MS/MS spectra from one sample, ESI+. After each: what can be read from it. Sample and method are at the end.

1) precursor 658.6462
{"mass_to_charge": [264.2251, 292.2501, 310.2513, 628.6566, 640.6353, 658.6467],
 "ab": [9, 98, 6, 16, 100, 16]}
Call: Best ion formula, uncertain: C44H84NO2+. This scan alone may not settle the call. Retention 3608 s.

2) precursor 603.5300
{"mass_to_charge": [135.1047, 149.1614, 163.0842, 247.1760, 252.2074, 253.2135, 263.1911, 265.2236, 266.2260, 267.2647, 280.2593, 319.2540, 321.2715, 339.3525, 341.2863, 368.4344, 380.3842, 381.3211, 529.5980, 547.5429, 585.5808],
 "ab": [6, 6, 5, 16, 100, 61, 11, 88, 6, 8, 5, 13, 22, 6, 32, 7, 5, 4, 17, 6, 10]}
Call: Best ion formula, uncertain: C39H71O4+. This scan alone may not settle the call. Retention 3658 s.

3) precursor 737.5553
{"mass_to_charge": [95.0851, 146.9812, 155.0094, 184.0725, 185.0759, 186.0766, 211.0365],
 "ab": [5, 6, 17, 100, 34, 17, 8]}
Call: Probably SM 37:5;O2, C42H77N2O6P, as [M+H]+. Confidence 0.76. Retention 3752 s.
Assigned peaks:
- 95.0851: C7H11+
- 155.0094: C3H8O5P+
- 184.0725: C5H15NO4P+
- 211.0365: C6H12O6P+

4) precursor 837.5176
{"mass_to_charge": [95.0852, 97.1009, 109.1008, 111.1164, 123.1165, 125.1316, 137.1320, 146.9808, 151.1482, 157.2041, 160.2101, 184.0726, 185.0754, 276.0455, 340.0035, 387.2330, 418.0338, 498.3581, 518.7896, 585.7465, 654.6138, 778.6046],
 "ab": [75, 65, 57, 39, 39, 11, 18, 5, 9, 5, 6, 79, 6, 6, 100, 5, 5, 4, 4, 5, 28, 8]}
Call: Fragments with one fitting formula: 137.1320 C10H17+, 125.1316 C9H17+, 123.1165 C9H15+, 111.1164 C8H15+, 109.1008 C8H13+, 97.1009 C7H13+, 95.0852 C7H11+. Retention 3865 s.

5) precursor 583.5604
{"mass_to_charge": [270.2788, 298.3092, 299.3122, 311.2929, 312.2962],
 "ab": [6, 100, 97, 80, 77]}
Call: Best ion formula, uncertain: C37H75O4+. This scan alone may not settle the call. Retention 3605 s.

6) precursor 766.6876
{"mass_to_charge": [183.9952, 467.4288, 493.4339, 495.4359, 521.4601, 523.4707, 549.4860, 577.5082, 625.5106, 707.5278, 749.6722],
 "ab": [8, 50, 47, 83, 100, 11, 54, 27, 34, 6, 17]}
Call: Ion formula C47H92NO6+; adduct and structure open. Retention 3872 s.

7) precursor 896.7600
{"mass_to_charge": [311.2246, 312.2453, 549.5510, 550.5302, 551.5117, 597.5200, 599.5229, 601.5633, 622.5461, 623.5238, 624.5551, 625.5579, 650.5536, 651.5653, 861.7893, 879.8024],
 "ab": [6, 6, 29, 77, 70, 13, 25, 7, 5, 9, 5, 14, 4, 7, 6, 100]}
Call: Best ion formula, uncertain: C57H100NO6+. What was isolated is the M+2 isotope of that ion. Retention 3926 s.

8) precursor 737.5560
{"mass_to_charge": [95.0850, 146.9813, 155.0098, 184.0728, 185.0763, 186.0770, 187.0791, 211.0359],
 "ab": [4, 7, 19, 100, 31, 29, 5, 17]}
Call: Probably SM 37:5;O2, C42H77N2O6P, as [M+H]+. Confidence 0.75. Retention 3940 s.
Assigned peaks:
- 95.0850: C7H11+
- 155.0098: C3H8O5P+
- 184.0728: C5H15NO4P+
- 211.0359: C6H12O6P+

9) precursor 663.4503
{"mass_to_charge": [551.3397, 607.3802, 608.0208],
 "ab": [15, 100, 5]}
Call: Ion formula C42H64O4P+; adduct and structure open. This scan alone may not settle the call. Some main peaks are unassigned, so the spectrum may be mixed. Retention 3870 s.

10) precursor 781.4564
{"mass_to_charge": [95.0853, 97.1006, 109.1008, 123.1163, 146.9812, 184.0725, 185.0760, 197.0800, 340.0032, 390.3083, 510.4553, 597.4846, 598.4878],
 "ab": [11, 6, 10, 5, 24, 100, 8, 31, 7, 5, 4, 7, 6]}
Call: Fragments with one fitting formula: 109.1008 C8H13+, 97.1006 C7H13+, 95.0853 C7H11+. Retention 3901 s.

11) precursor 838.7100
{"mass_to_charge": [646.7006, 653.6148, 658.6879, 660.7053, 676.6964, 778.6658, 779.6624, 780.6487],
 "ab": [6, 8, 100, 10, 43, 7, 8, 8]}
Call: Ion formula C50H96NO8+; adduct and structure open. This scan alone may not settle the call. Retention 3590 s.

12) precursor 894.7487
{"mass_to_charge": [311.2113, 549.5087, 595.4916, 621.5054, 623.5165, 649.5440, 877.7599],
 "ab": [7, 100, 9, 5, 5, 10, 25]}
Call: Ion formula C57H100NO6+; adduct and structure open. Class: Glycerolipids. This scan alone may not settle the call. Confidence 0.98. Retention 3918 s.
Assigned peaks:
- 595.4916: C36H67O6+
- 621.5054: C38H69O6+

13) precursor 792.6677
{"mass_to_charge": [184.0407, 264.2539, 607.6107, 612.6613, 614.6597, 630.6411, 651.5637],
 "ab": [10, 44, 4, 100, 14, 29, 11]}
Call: Best ion formula, uncertain: C48H90NO7+. This scan alone may not settle the call. Retention 3262 s.

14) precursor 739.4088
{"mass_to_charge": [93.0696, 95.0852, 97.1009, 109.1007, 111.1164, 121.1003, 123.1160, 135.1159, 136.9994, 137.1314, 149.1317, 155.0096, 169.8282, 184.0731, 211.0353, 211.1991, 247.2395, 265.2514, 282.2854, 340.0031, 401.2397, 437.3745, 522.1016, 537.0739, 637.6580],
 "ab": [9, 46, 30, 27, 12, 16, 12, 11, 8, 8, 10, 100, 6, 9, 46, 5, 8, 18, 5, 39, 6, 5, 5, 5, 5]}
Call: Fragments with one fitting formula: 149.1317 C11H17+, 137.1314 C10H17+, 135.1159 C10H15+, 123.1160 C9H15+, 121.1003 C9H13+, 111.1164 C8H15+, 109.1007 C8H13+, 97.1009 C7H13+, 95.0852 C7H11+, 93.0696 C7H9+. Retention 3373 s.

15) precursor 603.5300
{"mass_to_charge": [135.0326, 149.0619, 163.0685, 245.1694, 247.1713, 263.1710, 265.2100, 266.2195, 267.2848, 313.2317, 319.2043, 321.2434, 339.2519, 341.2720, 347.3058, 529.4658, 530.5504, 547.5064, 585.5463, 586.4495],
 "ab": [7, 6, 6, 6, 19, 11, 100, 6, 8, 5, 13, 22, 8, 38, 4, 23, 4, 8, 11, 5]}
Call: Best ion formula, uncertain: C39H71O4+. This scan alone may not settle the call. Retention 3826 s.

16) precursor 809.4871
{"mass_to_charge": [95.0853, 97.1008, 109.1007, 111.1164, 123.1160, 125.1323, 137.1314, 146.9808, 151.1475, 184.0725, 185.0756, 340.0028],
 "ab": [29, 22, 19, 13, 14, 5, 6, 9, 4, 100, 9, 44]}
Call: Fragments with one fitting formula: 137.1314 C10H17+, 125.1323 C9H17+, 123.1160 C9H15+, 111.1164 C8H15+, 109.1007 C8H13+, 97.1008 C7H13+, 95.0853 C7H11+. Retention 3746 s.

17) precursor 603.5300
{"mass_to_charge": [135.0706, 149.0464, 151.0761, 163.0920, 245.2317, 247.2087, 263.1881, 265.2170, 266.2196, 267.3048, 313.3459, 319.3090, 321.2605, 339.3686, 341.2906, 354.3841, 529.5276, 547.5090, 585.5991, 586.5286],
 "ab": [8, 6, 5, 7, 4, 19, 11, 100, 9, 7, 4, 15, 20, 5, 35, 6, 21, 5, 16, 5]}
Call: Ion formula C39H71O4+; adduct and structure open. This scan alone may not settle the call. Retention 3589 s.

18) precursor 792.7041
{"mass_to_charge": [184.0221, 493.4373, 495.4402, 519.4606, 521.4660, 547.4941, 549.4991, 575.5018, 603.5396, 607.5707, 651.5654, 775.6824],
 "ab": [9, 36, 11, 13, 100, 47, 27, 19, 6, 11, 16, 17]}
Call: Ion formula C49H94NO6+; adduct and structure open. This scan alone may not settle the call. Retention 3878 s.

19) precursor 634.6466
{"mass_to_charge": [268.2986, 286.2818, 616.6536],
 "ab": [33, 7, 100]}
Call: Best ion formula, uncertain: C42H84NO2+. Some main peaks are unassigned, so the spectrum may be mixed. Retention 3594 s.

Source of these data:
Sample origin: Homo sapiens
Acquired on: LTQ Orbitrap Velos
Preparation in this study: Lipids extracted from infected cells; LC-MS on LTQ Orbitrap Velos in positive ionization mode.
Sample metadata: method: lipidomics, positive ionization, LTQ Orbitrap Velos; strain: 2B4; time: 72 h post-infection; treatment: icSARS-CoV delta ORF6 mutant infection; material: cells; dose: MOI 5
Data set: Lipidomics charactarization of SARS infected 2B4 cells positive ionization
Keywords: proteomics
Repository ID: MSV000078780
